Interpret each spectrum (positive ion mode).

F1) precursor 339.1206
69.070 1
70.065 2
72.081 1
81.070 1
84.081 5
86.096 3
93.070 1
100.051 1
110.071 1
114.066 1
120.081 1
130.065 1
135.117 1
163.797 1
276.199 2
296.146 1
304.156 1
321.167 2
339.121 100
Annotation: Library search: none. No confident formula. Low-mass fragments fit 135.117 C10H15+, 130.065 C9H8N+, 120.081 C8H10N+, 114.066 C4H8N3O+, 110.071 C5H8N3+, 93.070 C7H9+, 86.096 C5H12N+, 84.081 C5H10N+, 81.070 C6H9+, 72.081 C4H10N+, 70.065 C4H8N+, 69.070 C5H9+. Possible markers: 130.065 (indole methylene), 120.081 (phenylalanine immonium), 110.071 (histidine immonium). Elutes at 3.3 min.

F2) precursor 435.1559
70.065 25 C4H8N+
72.081 8 C4H10N+
74.060 4 C3H8NO+
81.034 5 C5H5O+
81.070 5 C6H9+
82.094 4
84.081 26 C5H10N+
86.097 35 C5H12N+
112.971 4
116.071 10 C5H10NO2+
120.081 18 C8H10N+
129.102 5 C6H13N2O+
130.086 5 C6H12NO2+
137.009 5 C3H5O6+
158.159 4
305.093 6 C13H18N2NaO3S+
323.049 5
435.156 100 C19H28N2NaO6S+ (precursor)
Annotation: Likely formula C19H28N2O6S ([M+Na]+, ion C19H28N2NaO6S+). This ion alone may not settle the call. Elutes at 3.3 min.

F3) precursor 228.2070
55.055 3
55.935 2
56.965 2
57.070 4
67.055 3
69.070 3
72.081 100 C4H10N+
83.086 2
84.081 9 C5H10N+
85.065 2
91.054 3
95.085 3
107.085 4 C8H11+
109.101 4 C8H13+
111.080 3
128.950 4
131.085 2
146.962 3
147.118 2
156.138 64 C9H18NO+
163.940 19
163.965 3
169.086 2
181.951 8
183.149 54 C10H19N2O+
185.071 4
186.956 4
218.190 2
Annotation: Best ion formula, uncertain: C12H26N3O+. Elutes at 3.3 min.

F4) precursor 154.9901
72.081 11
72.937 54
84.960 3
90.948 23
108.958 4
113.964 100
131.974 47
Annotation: Likely inorganic or metal-containing ion. Elutes at 3.3 min.

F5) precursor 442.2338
70.065 4
72.081 4
84.081 2
86.096 9 C5H12N+
120.081 77 C8H10N+
121.084 4
136.076 100 C8H10NO+
137.079 4
249.160 2
283.143 49 C17H19N2O2+
284.147 5
295.165 9 C15H23N2O4+
311.138 9 C18H19N2O3+
Annotation: Likely formula C24H31N3O5 ([M+H]+, ion C24H32N3O5+). Elutes at 3.3 min.
Possible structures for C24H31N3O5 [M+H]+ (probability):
  0.09 Tyr-Phe-Leu, CC(C)CC(NC(=O)C(Cc1ccccc1)NC(=O)C(N)Cc1ccc(O)cc1)C(=O)O
  0.08 Phe-Tyr-Leu, CC(C)CC(NC(=O)C(Cc1ccc(O)cc1)NC(=O)C(N)Cc1ccccc1)C(=O)O
  0.06 Phe-Tyr-Ile, CCC(C)C(NC(=O)C(Cc1ccc(O)cc1)NC(=O)C(N)Cc1ccccc1)C(=O)O
  0.04 Tyr-Phe-Ile, CCC(C)C(NC(=O)C(Cc1ccccc1)NC(=O)C(N)Cc1ccc(O)cc1)C(=O)O
  0.73 other

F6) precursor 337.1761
84.081 2
86.097 3
124.076 13 C7H10NO+
136.075 9 C8H10NO+
164.071 100 C9H10NO2+
165.074 6
182.081 87 C9H12NO3+
183.084 5
Annotation: Best ion formula, uncertain: C17H25N2O5+. This scan alone may not settle the call. Elutes at 3.3 min.

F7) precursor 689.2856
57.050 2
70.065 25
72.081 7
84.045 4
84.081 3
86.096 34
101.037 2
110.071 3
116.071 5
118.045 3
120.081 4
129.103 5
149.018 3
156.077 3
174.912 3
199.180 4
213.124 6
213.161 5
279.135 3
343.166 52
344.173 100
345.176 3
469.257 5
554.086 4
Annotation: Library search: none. No confident formula. Low-mass fragments fit 116.071 C5H10NO2+, 86.096 C5H12N+, 72.081 C4H10N+, 70.065 C4H8N+. Possible markers: 86.096 (leucine or isoleucine immonium), 70.065 (proline immonium). Elutes at 3.3 min.

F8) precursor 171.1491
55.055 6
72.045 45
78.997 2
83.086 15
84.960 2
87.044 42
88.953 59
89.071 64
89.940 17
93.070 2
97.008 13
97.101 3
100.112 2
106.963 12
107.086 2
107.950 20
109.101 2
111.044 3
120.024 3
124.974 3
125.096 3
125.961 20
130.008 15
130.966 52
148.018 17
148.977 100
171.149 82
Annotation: Likely formula C9H18N2O ([M+H]+, ion C9H19N2O+). Some main peaks are unassigned, so the spectrum may be mixed. Elutes at 3.4 min.

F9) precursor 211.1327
55.018 7 C3H3O+
55.055 5 C4H7+
67.055 17 C5H7+
69.070 10 C5H9+
79.054 9 C6H7+
81.070 49 C6H9+
83.085 6 C6H11+
88.953 5
91.054 26 C7H7+
93.070 10 C7H9+
95.049 7 C6H7O+
95.086 10 C7H11+
97.065 15 C6H9O+
105.070 30 C8H9+
107.085 12 C8H11+
109.065 9 C7H9O+
119.085 34 C9H11+
121.101 19 C9H13+
123.117 25 C9H15+
129.070 8 C10H9+
133.101 13 C10H13+
147.117 100 C11H15+
148.120 6
149.096 5 C10H13O+
157.101 28 C12H13+
165.127 20 C11H17O+
175.112 26 C12H15O+
193.122 8 C12H17O2+
Annotation: Tentatively the lipid FA 12:2;O2 (C12H20O4, [M+H-H2O]+). Elutes at 3.4 min.

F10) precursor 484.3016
70.065 14 C4H8N+
72.081 9 C4H10N+
74.097 3 C4H12N+
84.081 8 C5H10N+
86.097 16 C5H12N+
93.070 3 C7H9+
95.060 7 C5H7N2+
95.086 3 C7H11+
110.071 55 C5H8N3+
112.087 2 C5H10N3+
116.071 3 C5H10NO2+
120.081 8 C8H10N+
126.022 25
140.068 61
156.077 37 C6H10N3O2+
158.117 8 C8H16NO2+
159.117 3 C12H15+
206.117 32 C12H16NO2+
277.190 7 C16H25N2O2+
281.224 3
312.192 7 C15H26N3O4+
318.217 22 C18H28N3O2+
323.236 3
336.228 8 C18H30N3O3+
384.213 6 C18H30N3O6+
438.297 12 C23H40N3O5+
466.262 3
484.301 100 C24H42N3O7+ (precursor)
Annotation: Best ion formula, uncertain: C24H42N3O7+. This scan alone may not settle the call. Elutes at 3.4 min.

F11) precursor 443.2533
70.065 100 C4H8N+
72.081 33 C4H10N+
74.060 9 C3H8NO+
79.054 5 C6H7+
84.044 13 C4H6NO+
84.081 42 C5H10N+
86.096 80 C5H12N+
102.055 8 C4H8NO2+
107.049 11 C7H7O+
116.071 11 C5H10NO2+
120.081 76 C8H10N+
121.084 6
130.086 7 C6H12NO2+
130.123 54 C7H16NO+
136.076 11 C8H10NO+
147.114 6
199.109 7
206.118 89 C12H16NO2+
207.121 7
215.140 7 C10H19N2O3+
245.113 31 C10H17N2O5+
268.152 12
277.192 23 C16H25N2O2+
278.174 14 C16H24NO3+
295.201 32 C16H27N2O3+
443.258 36 C25H35N2O5+ (precursor)
Annotation: Likely formula C25H34N2O5 ([M+H]+, ion C25H35N2O5+). This scan alone may not settle the call. Elutes at 3.4 min.
Possible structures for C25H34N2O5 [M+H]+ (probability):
  0.13 O=C(CCc1ccc(O)cc1)NCCCN(CCCCO)C(=O)CCc1ccc(O)cc1 (in silico)
  0.87 other

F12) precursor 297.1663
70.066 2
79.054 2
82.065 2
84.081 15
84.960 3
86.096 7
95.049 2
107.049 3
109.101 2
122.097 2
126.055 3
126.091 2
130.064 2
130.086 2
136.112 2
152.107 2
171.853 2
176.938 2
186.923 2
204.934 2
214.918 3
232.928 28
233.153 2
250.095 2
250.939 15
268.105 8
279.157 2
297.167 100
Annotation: Likely inorganic or metal-containing ion. This scan alone may not settle the call. Elutes at 3.4 min.

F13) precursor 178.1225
56.965 1
58.065 17 C3H8N+
59.073 1
88.021 5
91.054 14 C7H7+
119.049 57 C8H7O+
119.085 2
128.951 3
131.974 4
132.959 1
146.961 3
154.969 1
155.975 12
178.123 100 C11H16NO+ (precursor)
Annotation: Composition C11H16NO+; not identified further. This scan alone may not settle the call. Elutes at 3.4 min.
Possible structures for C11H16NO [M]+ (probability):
  0.30 (2-formylphenyl)methyl-trimethylazanium, C[N+](C)(C)Cc1ccccc1C=O
  0.25 (3-formylphenyl)methyl-trimethylazanium, C[N+](C)(C)Cc1cccc(C=O)c1
  0.09 trimethyl(phenacyl)azanium, C[N+](C)(C)CC(=O)c1ccccc1
  0.07 (4-formylphenyl)methyl-trimethylazanium, C[N+](C)(C)Cc1ccc(C=O)cc1
  0.29 other

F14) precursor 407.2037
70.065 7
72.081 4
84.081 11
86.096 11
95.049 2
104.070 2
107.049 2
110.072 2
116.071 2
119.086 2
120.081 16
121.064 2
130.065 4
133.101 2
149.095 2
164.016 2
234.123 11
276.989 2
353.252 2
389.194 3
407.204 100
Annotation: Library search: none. No confident formula. Precursor loses H2O to 389.194. Low-mass fragments fit 133.101 C10H13+, 130.065 C9H8N+, 120.081 C8H10N+, 119.086 C9H11+, 116.071 C5H10NO2+, 104.070 C4H10NO2+, 95.049 C6H7O+, 86.096 C5H12N+, 84.081 C5H10N+, 72.081 C4H10N+, 70.065 C4H8N+. Possible markers: 130.065 (indole methylene), 120.081 (phenylalanine immonium), 86.096 (leucine or isoleucine immonium). Elutes at 3.4 min.

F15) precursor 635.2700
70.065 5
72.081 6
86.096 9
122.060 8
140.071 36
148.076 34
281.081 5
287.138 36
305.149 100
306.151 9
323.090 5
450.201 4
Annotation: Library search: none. No confident formula. Low-mass fragments fit 140.071 C7H10NO2+, 122.060 C7H8NO+, 86.096 C5H12N+, 72.081 C4H10N+, 70.065 C4H8N+. Elutes at 3.4 min.

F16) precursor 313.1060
84.081 5
107.049 3
207.080 3
217.170 3
221.096 16 C16H13O+
225.091 11 C15H13O2+
235.180 4
249.091 26 C17H13O2+
250.094 3
253.086 7 C16H13O3+
267.101 52 C17H15O3+
268.103 4
277.085 8 C18H13O3+
281.184 3
295.096 100 C18H15O4+
296.099 10
313.106 5 C18H17O5+ (precursor)
Annotation: Likely formula C18H16O5 ([M+H]+, ion C18H17O5+). Elutes at 3.4 min.

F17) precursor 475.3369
70.065 23 C4H8N+
72.081 20 C4H10N+
84.081 59 C5H10N+
86.096 27 C5H12N+
91.054 5 C7H7+
95.086 5 C7H11+
109.101 6 C8H13+
110.071 5
116.071 6 C5H10NO2+
120.081 17 C8H10N+
128.070 21 C6H10NO2+
130.086 37 C6H12NO2+
136.076 16 C8H10NO+
139.112 14 C9H15O+
147.112 27 C6H15N2O2+
151.112 7 C10H15O+
155.106 7 C9H15O2+
173.117 12 C9H17O3+
189.124 17 C8H17N2O3+
201.126 5
211.133 13 C12H19O3+
271.202 29 C14H27N2O3+
275.200 17
293.210 100
294.212 6
311.221 69 C18H31O4+
343.222 26 C17H31N2O5+
447.354 5
Annotation: Best ion formula, uncertain: C24H47N2O7+. Elutes at 3.4 min.

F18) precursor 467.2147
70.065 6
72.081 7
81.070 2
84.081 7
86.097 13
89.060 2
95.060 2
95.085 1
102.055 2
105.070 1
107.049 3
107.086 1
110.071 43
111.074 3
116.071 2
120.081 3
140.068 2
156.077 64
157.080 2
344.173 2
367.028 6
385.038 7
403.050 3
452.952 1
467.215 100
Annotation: Composition C24H32N2NaO6+; not identified further. This ion alone may not settle the call. Elutes at 3.4 min.

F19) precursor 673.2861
56.050 8 C3H6N+
60.045 7 C2H6NO+
70.065 36 C4H8N+
72.081 11 C4H10N+
84.081 10 C5H10N+
86.096 55 C5H12N+
116.071 9 C5H10NO2+
159.091 7 C10H11N2+
163.060 34
171.113 8 C8H15N2O2+
180.102 7 C10H14NO2+
204.063 33 C9H11NNaO3+
205.071 72
227.056 15
316.120 9
317.128 9 C20H17N2O2+
319.104 13
329.146 49
343.166 11
344.173 82 C20H23N3NaO+
361.117 100
362.123 10 C18H20NO7+
393.140 35
501.186 45
502.190 14
502.899 8
641.259 50 C33H38N4NaO8+
673.280 47 C34H42N4NaO9+ (precursor)
Annotation: Likely formula C34H42N4O9 ([M+Na]+, ion C34H42N4NaO9+). This ion alone may not settle the call. Elutes at 3.4 min.

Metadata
Species: Mus musculus
Instrument: Q Exactive
Preparation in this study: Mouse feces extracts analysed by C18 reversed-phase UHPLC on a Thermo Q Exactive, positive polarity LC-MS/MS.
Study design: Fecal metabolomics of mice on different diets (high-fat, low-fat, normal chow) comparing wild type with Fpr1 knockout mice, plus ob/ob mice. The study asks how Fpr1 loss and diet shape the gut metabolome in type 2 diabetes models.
Sample: genotype: wild type; material: feces; medium: normal chow diet
Data set: SEED - Fpr1
Keywords: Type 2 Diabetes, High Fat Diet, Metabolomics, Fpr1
